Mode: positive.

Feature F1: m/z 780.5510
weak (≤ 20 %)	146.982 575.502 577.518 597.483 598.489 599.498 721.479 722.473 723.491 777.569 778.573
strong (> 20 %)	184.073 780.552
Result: Best ion formula, uncertain: C42H80NNaO8P+. Estimated probability 0.62. It comes off at 9.9 min.
Assigned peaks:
146.982 C2H5NaO4P+
721.479 C39H71NaO8P+ (C3H9N lost)
722.473 C38H70NNaO8P+ (C4H10 lost)
723.491 C39H73NaO8P+ (C3H7N lost)
780.552 C42H80NNaO8P+ (precursor)

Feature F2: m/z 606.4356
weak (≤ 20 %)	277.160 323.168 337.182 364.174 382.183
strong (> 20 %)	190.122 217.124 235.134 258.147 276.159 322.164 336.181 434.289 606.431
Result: Formula candidates: C35H60NO7+ 0.65. If C35H60NO7+: main product ions: 434.289 C25H40NO5+, 382.183 C19H28NO7+, 364.174 C19H26NO6+, 336.181 C18H26NO5+, 322.164 C17H24NO5+, 277.160 C20H21O+, 276.159 C16H22NO3+, 258.147 C16H20NO2+, 235.134 C14H19O3+, 217.124 C14H17O2+, 190.122 C12H16NO+. It comes off at 9.9 min.

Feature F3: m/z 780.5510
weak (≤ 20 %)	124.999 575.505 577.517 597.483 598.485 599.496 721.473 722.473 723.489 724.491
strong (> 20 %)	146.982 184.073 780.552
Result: Best ion formula, uncertain: C42H80NNaO8P+. Likely class: Glycerophospholipids. Estimated probability 0.62. It comes off at 9.9 min.
Assigned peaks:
575.505 C37H67O4+
721.473 C39H71NaO8P+ (C3H9N lost)
722.473 C38H70NNaO8P+ (C4H10 lost)
723.489 C39H73NaO8P+ (C3H7N lost)
724.491 C38H72NNaO8P+ (C4H8 lost)
780.552 C42H80NNaO8P+ (precursor)

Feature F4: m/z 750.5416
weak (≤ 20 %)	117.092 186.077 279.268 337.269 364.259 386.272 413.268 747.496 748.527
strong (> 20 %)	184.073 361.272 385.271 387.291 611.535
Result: Best ion formula, uncertain: C43H77NO7P+. Likely class: Glycerophospholipids. Estimated probability 0.64. It comes off at 9.9 min.
Assigned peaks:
117.092 C6H13O2+
184.073 C5H15NO4P+
279.268 C19H35O+
361.272 C23H37O3+
364.259 C18H39NO4P+

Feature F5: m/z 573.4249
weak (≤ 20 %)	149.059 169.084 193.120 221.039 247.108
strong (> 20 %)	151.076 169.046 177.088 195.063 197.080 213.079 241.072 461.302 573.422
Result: Best ion formula, uncertain: C32H58N2NaO5+. This ion alone may not settle the call. Estimated probability 0.53. It comes off at 9.9 min.
Assigned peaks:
149.059 C9H9O2+
151.076 C9H11O2+
169.046 C6H10NaO4+
169.084 C7H14NaO3+
197.080 C10H13O4+
573.422 C32H58N2NaO5+ (precursor)

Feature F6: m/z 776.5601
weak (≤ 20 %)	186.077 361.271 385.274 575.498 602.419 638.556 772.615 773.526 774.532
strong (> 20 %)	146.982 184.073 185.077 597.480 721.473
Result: Best ion formula, uncertain: C45H79NO7P+. It comes off at 10.0 min.
Assigned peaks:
184.073 C5H15NO4P+
361.271 C23H37O3+
602.419 C32H61NO7P+

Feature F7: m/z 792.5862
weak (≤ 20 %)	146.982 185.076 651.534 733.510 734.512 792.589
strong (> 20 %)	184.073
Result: Neutral losses: C3H9N to 733.510. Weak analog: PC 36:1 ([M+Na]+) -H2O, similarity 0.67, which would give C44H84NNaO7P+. It comes off at 10.0 min.

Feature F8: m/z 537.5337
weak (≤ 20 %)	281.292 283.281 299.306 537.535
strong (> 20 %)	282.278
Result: Tentatively N-[2-(hexadecanoylamino)ethyl]hexadecanamide, CCCCCCCCCCCCCCCC(=O)NCCNC(=O)CCCCCCCCCCCCCCC or a related isomer (C34H68N2O2, [M+H]+). Likely class: Fatty Acyls. Estimated probability 0.66. It comes off at 10.0 min.
Chance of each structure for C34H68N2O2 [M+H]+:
N-[2-(hexadecanoylamino)ethyl]hexadecanamide, CCCCCCCCCCCCCCCC(=O)NCCNC(=O)CCCCCCCCCCCCCCC, p=66%
other, p=34%
Assigned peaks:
281.292 C18H37N2+
282.278 C18H36NO+
299.306 C18H39N2O+
537.535 C34H69N2O2+ (precursor)

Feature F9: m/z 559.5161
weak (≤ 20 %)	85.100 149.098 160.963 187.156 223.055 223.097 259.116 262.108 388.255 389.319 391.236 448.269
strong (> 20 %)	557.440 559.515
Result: The ion is C34H68N2NaO2+. This ion alone may not settle the call. It comes off at 10.0 min.

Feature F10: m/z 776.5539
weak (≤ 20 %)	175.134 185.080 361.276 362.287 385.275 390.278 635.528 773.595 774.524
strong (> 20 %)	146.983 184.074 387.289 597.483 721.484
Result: Best ion formula, uncertain: C45H79NO7P+. Estimated probability 0.58. It comes off at 10.0 min.
Assigned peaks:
146.983 C4H4O4P+
185.080 C9H13O4+
387.289 C25H39O3+

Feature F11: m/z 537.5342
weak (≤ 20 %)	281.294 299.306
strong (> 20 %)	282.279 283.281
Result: Tentatively N-[2-(hexadecanoylamino)ethyl]hexadecanamide, CCCCCCCCCCCCCCCC(=O)NCCNC(=O)CCCCCCCCCCCCCCC or a related isomer (C34H68N2O2, [M+H]+). Likely class: Fatty Acyls. Estimated probability 0.68. It comes off at 10.1 min.
Chance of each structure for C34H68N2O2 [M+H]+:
N-[2-(hexadecanoylamino)ethyl]hexadecanamide, CCCCCCCCCCCCCCCC(=O)NCCNC(=O)CCCCCCCCCCCCCCC, p=68%
other, p=32%
Assigned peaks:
281.294 C18H37N2+
282.279 C18H36NO+
299.306 C18H39N2O+

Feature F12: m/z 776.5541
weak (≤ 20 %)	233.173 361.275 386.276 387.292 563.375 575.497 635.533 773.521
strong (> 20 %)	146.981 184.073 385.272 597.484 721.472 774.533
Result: The ion is C45H79NO7P+. Likely class: Glycerophospholipids. A better scan would help confirm this. Estimated probability 0.91. It comes off at 10.1 min.
Assigned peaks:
184.073 C5H15NO4P+
233.173 C12H25O4+

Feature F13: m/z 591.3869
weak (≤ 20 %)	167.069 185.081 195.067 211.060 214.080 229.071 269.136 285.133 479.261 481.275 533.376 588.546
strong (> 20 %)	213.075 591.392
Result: Best ion formula, uncertain: C32H56NaO8+. This ion alone may not settle the call. Estimated probability 0.71. It comes off at 10.1 min.
Assigned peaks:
167.069 C9H11O3+
185.081 C9H13O4+
211.060 C10H11O5+
229.071 C10H13O6+
285.133 C14H21O6+
479.261 C24H40NaO8+
533.376 C30H54NaO6+ (C2H2O2 lost)
591.392 C32H56NaO8+ (precursor)

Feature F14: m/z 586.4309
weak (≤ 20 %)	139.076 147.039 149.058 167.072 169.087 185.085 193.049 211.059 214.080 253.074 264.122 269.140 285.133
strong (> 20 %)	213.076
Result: Best ion formula, uncertain: C32H60NO8+. Estimated probability 0.59. It comes off at 10.1 min.
Assigned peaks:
139.076 C8H11O2+
149.058 C9H9O2+
193.049 C10H9O4+
211.059 C10H11O5+
213.076 C10H13O5+
264.122 C14H18NO4+
269.140 C14H21O5+
285.133 C14H21O6+

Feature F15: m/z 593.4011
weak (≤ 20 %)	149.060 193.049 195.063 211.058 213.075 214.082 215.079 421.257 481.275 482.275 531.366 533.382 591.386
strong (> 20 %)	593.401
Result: The ion is C32H58NaO8+. Estimated probability 0.93. It comes off at 10.1 min.
Assigned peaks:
149.060 C9H9O2+
193.049 C10H9O4+
421.257 C22H38NaO6+
481.275 C24H42NaO8+
593.401 C32H58NaO8+ (precursor)

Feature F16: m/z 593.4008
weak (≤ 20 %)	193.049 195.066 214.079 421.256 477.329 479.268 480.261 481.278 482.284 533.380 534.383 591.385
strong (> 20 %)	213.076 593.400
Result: Tentatively tris(2-ethylhexyl) 2-acetyloxypropane-1,2,3-tricarboxylate, CCCCC(CC)COC(=O)CC(CC(=O)OCC(CC)CCCC)(OC(C)=O)C(=O)OCC(CC)CCCC (C32H58O8, [M+Na]+). Likely class: Carboxylic acids and derivatives. Estimated probability 0.55. It comes off at 10.2 min.
Chance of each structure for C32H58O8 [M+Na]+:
tris(2-ethylhexyl) 2-acetyloxypropane-1,2,3-tricarboxylate, CCCCC(CC)COC(=O)CC(CC(=O)OCC(CC)CCCC)(OC(C)=O)C(=O)OCC(CC)CCCC, p=55%
CC(=O)OC(CC(=O)OCCCCCC(C)C)(CC(=O)OCCCCCC(C)C)C(=O)OCCCCCC(C)C, p=6%
other, p=39%
Assigned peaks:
193.049 C10H9O4+
195.066 C10H11O4+
213.076 C10H13O5+
421.256 C22H38NaO6+
481.278 C24H42NaO8+
533.380 C30H54NaO6+ (C2H4O2 lost)
593.400 C32H58NaO8+ (precursor)

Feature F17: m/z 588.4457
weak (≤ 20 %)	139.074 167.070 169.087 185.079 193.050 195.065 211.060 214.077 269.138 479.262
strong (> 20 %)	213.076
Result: Likely formula C32H58O8 ([M+NH4]+, ion C32H62NO8+). A better scan would help confirm this. Estimated probability 0.82. It comes off at 10.2 min.
Chance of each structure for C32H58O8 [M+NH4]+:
tris(2-ethylhexyl) 2-acetyloxypropane-1,2,3-tricarboxylate, CCCCC(CC)COC(=O)CC(CC(=O)OCC(CC)CCCC)(OC(C)=O)C(=O)OCC(CC)CCCC, p=22%
other, p=78%
Assigned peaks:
139.074 C8H11O2+
167.070 C9H11O3+
185.079 C9H13O4+
193.050 C10H9O4+
195.065 C10H11O4+
211.060 C10H11O5+
213.076 C10H13O5+
269.138 C14H21O5+

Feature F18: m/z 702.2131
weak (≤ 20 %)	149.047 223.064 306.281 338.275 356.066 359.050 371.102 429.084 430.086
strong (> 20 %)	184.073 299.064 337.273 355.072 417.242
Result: Likely siloxane background ion. A better scan would help confirm this. Estimated probability 0.93. It comes off at 10.2 min.

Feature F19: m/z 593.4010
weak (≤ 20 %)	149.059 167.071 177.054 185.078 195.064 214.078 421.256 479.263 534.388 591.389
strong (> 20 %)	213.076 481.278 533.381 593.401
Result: Tentatively tris(2-ethylhexyl) 2-acetyloxypropane-1,2,3-tricarboxylate, CCCCC(CC)COC(=O)CC(CC(=O)OCC(CC)CCCC)(OC(C)=O)C(=O)OCC(CC)CCCC (C32H58O8, [M+Na]+). Likely class: Carboxylic acids and derivatives. Estimated probability 0.57. It comes off at 10.2 min.
Chance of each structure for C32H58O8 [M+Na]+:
tris(2-ethylhexyl) 2-acetyloxypropane-1,2,3-tricarboxylate, CCCCC(CC)COC(=O)CC(CC(=O)OCC(CC)CCCC)(OC(C)=O)C(=O)OCC(CC)CCCC, p=57%
CC(=O)OC(CC(=O)OCCCCCC(C)C)(CC(=O)OCCCCCC(C)C)C(=O)OCCCCCC(C)C, p=6%
other, p=37%
Assigned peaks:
149.059 C9H9O2+
167.071 C9H11O3+
177.054 C10H9O3+
185.078 C7H14NaO4+
195.064 C10H11O4+
213.076 C10H13O5+
421.256 C22H38NaO6+
479.263 C24H40NaO8+
481.278 C24H42NaO8+
533.381 C30H54NaO6+ (C2H4O2 lost)
593.401 C32H58NaO8+ (precursor)

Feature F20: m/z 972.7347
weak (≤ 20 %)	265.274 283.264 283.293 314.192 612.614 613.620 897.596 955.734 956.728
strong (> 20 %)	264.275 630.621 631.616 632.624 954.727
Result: Likely the lipid Hex2Cer 42:2;O2 (C54H101NO13, [M+H]+). Estimated probability 0.86. It comes off at 10.3 min.
Assigned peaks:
283.264 C18H35O2+
314.192 C23H24N+
630.621 C42H80NO2+
954.727 C54H100NO12+ (H2O lost)

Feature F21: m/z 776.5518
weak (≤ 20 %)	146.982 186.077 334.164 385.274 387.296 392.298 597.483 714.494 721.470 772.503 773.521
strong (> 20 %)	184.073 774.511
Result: Best ion formula, uncertain: C45H79NO7P+. A better scan would help confirm this. Much of the strong signal is not assigned to this ion. It comes off at 10.3 min.

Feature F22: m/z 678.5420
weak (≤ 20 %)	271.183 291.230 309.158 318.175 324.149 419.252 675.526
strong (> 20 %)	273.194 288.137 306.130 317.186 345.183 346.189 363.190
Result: Formula candidates: C37H77NO7P+ 0.49. It comes off at 10.5 min.

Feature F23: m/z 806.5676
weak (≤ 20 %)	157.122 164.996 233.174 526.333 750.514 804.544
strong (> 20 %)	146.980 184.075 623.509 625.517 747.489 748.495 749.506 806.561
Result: Likely formula C46H80NO8P ([M+H]+, ion C46H81NO8P+). Likely class: Glycerophospholipids. Estimated probability 0.75. It comes off at 10.5 min.
Assigned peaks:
157.122 C9H17O2+
233.174 C12H25O4+
747.489 C43H72O8P+ (C3H9N lost)
748.495 C42H71NO8P+ (C4H10 lost)
749.506 C43H74O8P+ (C3H7N lost)
806.561 C46H81NO8P+ (precursor)

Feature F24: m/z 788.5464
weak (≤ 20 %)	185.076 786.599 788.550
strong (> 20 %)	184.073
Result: Likely the lipid PS 36:2 (C42H78NO10P, [M+H]+). Estimated probability 0.81. It comes off at 10.5 min.
Assigned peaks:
184.073 C5H15NO4P+
788.550 C42H79NO10P+ (precursor)

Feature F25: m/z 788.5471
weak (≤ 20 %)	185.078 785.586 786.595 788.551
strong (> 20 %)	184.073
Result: Tentatively the lipid PC 34:3;O2 (C42H78NO10P, [M+H]+). Estimated probability 0.64. It comes off at 10.5 min.
Assigned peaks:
184.073 C5H15NO4P+
788.551 C42H79NO10P+ (precursor)

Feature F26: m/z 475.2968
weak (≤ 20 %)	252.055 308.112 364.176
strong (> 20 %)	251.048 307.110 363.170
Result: Likely formula C28H43O4P ([M+H]+, ion C28H44O4P+). It comes off at 10.6 min.

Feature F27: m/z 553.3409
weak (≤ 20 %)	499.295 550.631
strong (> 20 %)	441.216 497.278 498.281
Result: Likely formula C32H51O4P ([M+Na]+, ion C32H51NaO4P+). This ion alone may not settle the call. Estimated probability 0.79. It comes off at 10.6 min.
Assigned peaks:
441.216 C24H35NaO4P+
497.278 C28H43NaO4P+ (C4H8 lost)

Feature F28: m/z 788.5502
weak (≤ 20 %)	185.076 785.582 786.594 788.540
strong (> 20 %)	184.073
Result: Best ion formula, uncertain: C42H79NO10P+. A better scan would help confirm this. Estimated probability 0.61. It comes off at 10.7 min.
Assigned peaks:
184.073 C5H15NO4P+
788.540 C42H79NO10P+ (precursor)

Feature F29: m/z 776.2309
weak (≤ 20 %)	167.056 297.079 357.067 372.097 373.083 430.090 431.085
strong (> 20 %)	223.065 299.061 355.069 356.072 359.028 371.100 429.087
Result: Likely siloxane background ion. Estimated probability 0.95. It comes off at 10.7 min.

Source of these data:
Organism: Homo sapiens
MS platform: maXis
Extract: ethyl acetate and methanol
Method: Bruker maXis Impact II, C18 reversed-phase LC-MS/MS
Material: sputum
Clinical group: cystic fibrosis
Study: Longitudinal CF Sputum Samples
